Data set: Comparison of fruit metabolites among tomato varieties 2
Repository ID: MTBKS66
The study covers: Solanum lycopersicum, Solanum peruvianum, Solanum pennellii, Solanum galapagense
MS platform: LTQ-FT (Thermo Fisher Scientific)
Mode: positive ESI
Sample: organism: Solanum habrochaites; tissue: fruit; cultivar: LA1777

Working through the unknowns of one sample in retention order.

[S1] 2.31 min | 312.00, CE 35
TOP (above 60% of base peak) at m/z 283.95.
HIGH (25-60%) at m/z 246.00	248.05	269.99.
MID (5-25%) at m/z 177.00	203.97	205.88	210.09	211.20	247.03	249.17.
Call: Likely inorganic or metal-containing ion. A better scan would help confirm this. Confidence 0.78.

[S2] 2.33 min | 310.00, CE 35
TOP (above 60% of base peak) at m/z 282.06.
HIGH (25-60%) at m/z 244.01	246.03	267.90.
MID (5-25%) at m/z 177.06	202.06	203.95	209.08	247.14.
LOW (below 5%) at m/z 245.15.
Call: Likely inorganic or metal-containing ion. A better scan would help confirm this. Confidence 0.78.

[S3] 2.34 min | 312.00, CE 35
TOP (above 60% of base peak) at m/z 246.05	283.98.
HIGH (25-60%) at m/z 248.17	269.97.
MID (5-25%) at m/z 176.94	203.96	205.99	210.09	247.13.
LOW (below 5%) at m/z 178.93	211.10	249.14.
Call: Likely inorganic or metal-containing ion. A better scan would help confirm this. Confidence 0.78.

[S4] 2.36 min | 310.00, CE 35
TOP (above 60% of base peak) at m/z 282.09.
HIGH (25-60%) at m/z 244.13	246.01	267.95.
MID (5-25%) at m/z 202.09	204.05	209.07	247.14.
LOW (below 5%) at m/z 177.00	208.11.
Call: Likely inorganic or metal-containing ion. A better scan would help confirm this. Confidence 0.78.

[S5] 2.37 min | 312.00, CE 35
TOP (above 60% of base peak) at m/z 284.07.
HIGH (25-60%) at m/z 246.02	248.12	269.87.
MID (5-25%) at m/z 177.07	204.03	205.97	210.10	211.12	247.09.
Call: Likely inorganic or metal-containing ion. A better scan would help confirm this. Confidence 0.78.

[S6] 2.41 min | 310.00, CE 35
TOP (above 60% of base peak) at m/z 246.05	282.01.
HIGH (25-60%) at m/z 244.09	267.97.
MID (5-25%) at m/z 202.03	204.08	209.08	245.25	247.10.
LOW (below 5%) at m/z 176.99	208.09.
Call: Likely inorganic or metal-containing ion. A better scan would help confirm this. Confidence 0.78.

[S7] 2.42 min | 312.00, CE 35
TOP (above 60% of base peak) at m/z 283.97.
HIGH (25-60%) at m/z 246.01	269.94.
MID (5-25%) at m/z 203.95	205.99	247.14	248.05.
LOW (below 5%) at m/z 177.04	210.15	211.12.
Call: Likely inorganic or metal-containing ion. A better scan would help confirm this. Confidence 0.78.

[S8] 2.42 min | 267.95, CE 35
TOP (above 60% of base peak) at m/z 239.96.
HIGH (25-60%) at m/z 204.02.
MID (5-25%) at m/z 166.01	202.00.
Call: Likely inorganic or metal-containing ion. A better scan would help confirm this. Confidence 0.78.

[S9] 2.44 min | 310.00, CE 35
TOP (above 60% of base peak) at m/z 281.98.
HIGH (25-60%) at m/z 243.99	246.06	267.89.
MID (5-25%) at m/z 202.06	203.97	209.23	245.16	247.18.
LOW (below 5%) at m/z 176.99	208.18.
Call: Likely inorganic or metal-containing ion. A better scan would help confirm this. Confidence 0.78.

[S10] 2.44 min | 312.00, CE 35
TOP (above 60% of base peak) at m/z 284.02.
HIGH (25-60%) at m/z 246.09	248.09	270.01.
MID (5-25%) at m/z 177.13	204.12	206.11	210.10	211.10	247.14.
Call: Likely inorganic or metal-containing ion. A better scan would help confirm this. Confidence 0.78.

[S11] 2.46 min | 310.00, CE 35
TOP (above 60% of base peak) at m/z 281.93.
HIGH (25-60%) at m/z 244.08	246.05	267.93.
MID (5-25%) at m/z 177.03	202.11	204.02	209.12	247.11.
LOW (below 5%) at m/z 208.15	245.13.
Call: Likely inorganic or metal-containing ion. A better scan would help confirm this. Confidence 0.78.

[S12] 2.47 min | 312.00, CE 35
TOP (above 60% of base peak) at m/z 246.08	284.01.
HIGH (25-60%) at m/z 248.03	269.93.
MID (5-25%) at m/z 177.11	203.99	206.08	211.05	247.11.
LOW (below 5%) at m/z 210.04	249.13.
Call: Likely inorganic or metal-containing ion. A better scan would help confirm this. Confidence 0.78.

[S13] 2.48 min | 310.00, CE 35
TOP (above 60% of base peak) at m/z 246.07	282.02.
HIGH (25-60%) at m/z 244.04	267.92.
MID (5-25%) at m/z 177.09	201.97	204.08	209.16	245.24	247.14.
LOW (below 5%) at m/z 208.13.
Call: Likely inorganic or metal-containing ion. A better scan would help confirm this. Confidence 0.78.

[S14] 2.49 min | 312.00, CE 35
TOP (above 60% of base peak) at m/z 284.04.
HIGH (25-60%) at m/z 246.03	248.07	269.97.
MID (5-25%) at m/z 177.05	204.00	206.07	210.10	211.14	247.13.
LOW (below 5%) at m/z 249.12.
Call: Likely inorganic or metal-containing ion. A better scan would help confirm this. Confidence 0.78.

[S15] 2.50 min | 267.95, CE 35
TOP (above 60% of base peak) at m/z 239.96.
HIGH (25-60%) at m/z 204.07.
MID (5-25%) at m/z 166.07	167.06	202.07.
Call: Likely inorganic or metal-containing ion. A better scan would help confirm this. Confidence 0.78.
